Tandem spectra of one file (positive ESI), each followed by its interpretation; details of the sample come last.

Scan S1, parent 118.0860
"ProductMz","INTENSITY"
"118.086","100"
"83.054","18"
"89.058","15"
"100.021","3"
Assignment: The ion is C5H12NO2+. tR 3.7 min.

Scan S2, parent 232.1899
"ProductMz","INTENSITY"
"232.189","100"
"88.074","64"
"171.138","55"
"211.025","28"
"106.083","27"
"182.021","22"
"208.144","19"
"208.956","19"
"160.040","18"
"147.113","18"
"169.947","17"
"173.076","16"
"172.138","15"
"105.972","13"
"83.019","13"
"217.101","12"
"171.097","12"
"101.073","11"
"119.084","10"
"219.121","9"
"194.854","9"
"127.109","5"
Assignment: Best ion formula, uncertain: C12H26NO3+. Much of the strong signal is not assigned to this ion. tR 3.7 min.

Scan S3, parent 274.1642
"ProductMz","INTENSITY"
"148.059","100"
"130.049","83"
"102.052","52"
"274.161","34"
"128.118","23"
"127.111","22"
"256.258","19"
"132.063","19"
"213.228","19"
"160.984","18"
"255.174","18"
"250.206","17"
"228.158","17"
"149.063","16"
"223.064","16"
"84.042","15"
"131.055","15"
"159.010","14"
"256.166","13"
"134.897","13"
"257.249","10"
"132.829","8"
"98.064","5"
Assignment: Tentatively Glu-C8:0, CCCCCCCC(=O)NC(CCC(=O)O)C(=O)O or a related isomer (C13H23NO5, [M+H]+). tR 3.9 min.

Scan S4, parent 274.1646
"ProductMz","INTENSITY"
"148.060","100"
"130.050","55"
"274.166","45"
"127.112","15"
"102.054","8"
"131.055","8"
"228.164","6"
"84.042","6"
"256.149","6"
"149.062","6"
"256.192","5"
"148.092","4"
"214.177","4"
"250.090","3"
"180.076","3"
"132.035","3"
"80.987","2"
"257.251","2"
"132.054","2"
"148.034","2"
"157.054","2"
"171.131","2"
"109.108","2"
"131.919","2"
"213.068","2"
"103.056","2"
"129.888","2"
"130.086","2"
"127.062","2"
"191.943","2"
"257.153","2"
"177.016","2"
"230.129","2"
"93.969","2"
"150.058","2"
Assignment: Tentatively Glu-C8:0, CCCCCCCC(=O)NC(CCC(=O)O)C(=O)O or a related isomer (C13H23NO5, [M+H]+). Class: Carboxylic acids and derivatives. A better scan would help confirm this. tR 3.9 min.
Assigned peaks: 102.054 C4H8NO2+; 127.112 C8H15O+; 130.050 C5H8NO3+; 148.060 C5H10NO4+; 274.166 C13H24NO5+ precursor
Structure candidates for C13H23NO5 [M+H]+, most likely first: Glu-C8:0, CCCCCCCC(=O)NC(CCC(=O)O)C(=O)O: 31%; 2-(4-methylheptanoylamino)pentanedioic acid, CCCC(C)CCC(=O)NC(CCC(=O)O)C(=O)O: 16%; 2-(3,4,4-trimethylpentanoylamino)pentanedioic acid, CC(CC(=O)NC(CCC(=O)O)C(=O)O)C(C)(C)C: 5%; other: 48%

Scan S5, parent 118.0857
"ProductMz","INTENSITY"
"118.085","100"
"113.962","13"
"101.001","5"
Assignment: The ion is C5H12NO2+. A better scan would help confirm this. tR 4.0 min.

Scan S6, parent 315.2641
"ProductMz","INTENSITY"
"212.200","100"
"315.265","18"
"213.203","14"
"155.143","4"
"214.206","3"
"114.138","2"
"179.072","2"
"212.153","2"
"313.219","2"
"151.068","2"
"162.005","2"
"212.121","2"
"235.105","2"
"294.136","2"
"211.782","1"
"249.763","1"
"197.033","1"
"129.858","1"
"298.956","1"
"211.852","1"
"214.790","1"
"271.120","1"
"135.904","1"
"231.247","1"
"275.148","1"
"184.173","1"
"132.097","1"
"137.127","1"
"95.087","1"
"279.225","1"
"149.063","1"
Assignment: [M+H]+ of C17H34N2O3; best candidate, uncertain: 2-[3-(decanoylamino)propyl-dimethylazaniumyl]acetate, CCCCCCCCCC(=O)NCCC[N+](C)(C)CC(=O)[O-]. A better scan would help confirm this. tR 4.2 min.
Assigned peaks: 212.200 C13H26NO+; 315.265 C17H35N2O3+ precursor
Structure candidates for C17H34N2O3 [M+H]+, most likely first: 2-[3-(decanoylamino)propyl-dimethylazaniumyl]acetate, CCCCCCCCCC(=O)NCCC[N+](C)(C)CC(=O)[O-]: 62%; other: 38%

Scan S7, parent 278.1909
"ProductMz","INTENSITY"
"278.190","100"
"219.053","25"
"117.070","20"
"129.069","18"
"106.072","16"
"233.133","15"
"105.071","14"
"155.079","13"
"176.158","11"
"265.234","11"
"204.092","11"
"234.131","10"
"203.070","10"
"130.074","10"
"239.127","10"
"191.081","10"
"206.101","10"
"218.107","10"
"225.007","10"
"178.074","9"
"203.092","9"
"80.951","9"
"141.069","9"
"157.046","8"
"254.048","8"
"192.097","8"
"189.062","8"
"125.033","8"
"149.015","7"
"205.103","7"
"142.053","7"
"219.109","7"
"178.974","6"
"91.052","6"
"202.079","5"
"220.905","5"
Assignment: The ion is C20H24N+. tR 4.2 min.

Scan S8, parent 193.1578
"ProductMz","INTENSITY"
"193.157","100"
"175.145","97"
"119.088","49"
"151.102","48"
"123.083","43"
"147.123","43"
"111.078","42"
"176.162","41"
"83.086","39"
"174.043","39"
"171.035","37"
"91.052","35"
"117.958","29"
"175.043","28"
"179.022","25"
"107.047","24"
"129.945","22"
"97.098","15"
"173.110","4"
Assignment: The ion is C13H21O+. A better scan would help confirm this. Much of the strong signal is not assigned to this ion. tR 4.3 min.

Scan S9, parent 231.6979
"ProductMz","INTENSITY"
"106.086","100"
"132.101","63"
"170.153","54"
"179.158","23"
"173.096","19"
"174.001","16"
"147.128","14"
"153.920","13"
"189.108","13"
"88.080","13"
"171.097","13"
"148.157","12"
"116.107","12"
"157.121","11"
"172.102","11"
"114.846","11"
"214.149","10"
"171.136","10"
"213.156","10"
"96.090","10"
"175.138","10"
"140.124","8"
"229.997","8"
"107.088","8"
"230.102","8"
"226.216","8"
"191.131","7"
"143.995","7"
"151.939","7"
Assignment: Formula: undetermined. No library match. tR 4.3 min.

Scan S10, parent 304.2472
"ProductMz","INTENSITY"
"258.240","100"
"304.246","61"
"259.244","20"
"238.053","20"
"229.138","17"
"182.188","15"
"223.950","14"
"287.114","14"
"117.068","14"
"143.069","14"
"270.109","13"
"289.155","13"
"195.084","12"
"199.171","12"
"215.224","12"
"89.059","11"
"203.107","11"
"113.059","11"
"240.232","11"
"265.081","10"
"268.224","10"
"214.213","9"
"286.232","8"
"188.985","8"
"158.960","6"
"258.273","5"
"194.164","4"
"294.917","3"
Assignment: Precursor loses 2 H2O to 268.224, CH2O2 to 258.240, CH2O2 + H2O to 240.232. Formula candidates: C16H34NO4+ (score 0.55, explains 39%). If right, neutral C16H33NO4, [M+H]+. Under C16H34NO4+: fragment formulas: 258.240 C15H32NO2+, 240.232 C15H30NO+, 199.171 C12H23O2+, 143.069 C7H11O3+, 113.059 C6H9O2+. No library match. tR 4.3 min.

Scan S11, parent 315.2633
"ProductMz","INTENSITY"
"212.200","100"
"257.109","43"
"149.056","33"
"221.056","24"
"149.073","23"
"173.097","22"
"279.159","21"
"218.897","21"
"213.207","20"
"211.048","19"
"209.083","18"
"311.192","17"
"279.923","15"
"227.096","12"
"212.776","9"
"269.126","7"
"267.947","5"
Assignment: The ion is C17H35N2O3+. A better scan would help confirm this. Much of the strong signal is not assigned to this ion. tR 4.3 min.

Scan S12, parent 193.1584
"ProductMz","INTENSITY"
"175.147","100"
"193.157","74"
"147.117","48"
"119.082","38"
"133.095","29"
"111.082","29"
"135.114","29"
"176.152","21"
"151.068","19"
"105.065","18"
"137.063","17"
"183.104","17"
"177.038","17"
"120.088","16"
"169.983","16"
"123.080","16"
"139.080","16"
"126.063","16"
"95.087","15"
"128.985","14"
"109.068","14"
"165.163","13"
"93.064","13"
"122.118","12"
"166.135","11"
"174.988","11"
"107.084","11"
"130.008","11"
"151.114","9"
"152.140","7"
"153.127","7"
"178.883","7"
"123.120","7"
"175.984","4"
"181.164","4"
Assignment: Likely formula C13H20O ([M+H]+, ion C13H21O+). tR 4.4 min.

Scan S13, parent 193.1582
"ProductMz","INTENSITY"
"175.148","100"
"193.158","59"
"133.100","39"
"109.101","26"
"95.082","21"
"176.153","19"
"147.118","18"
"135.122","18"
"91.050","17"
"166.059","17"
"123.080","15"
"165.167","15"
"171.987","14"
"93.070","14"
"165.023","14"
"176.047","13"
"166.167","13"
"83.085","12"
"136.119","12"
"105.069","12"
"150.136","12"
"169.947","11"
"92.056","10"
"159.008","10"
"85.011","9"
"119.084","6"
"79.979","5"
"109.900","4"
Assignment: Likely formula C13H20O ([M+H]+, ion C13H21O+). tR 4.4 min.

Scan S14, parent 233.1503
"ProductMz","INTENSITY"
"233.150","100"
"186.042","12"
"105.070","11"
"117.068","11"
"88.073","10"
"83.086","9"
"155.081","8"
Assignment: Best ion formula, uncertain: C13H22NaO2+. Another ion of the same compound would help confirm this. tR 4.4 min.
Assigned peaks: 83.086 C6H11+; 105.070 C8H9+; 233.150 C13H22NaO2+ precursor

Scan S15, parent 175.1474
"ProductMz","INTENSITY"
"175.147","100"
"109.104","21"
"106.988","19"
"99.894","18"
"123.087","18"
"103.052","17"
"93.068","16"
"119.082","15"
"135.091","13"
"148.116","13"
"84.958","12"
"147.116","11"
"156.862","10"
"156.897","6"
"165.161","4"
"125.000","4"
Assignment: The ion is C13H19+. A better scan would help confirm this. Much of the strong signal is not assigned to this ion. tR 4.4 min.

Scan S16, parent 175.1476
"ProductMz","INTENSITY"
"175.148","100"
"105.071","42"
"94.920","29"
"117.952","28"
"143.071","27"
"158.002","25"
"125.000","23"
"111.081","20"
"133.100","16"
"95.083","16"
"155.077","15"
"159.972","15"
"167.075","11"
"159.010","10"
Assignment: The ion is C13H19+. A better scan would help confirm this. Much of the strong signal is not assigned to this ion. tR 4.5 min.

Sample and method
Organism listed for the study: Homo sapiens
Instrument: maXis
Preparation in this study: Products extracted in 50:50 ethanol/water, dried, resuspended with internal standards (fluconazole, amitriptyline); UPLC C18 column, maXis Q-TOF, positive ESI, data-dependent MS/MS, m/z 80-2000.
Method: UPLC-Q-TOF maXis positive mode
Material: personal beauty product
Study: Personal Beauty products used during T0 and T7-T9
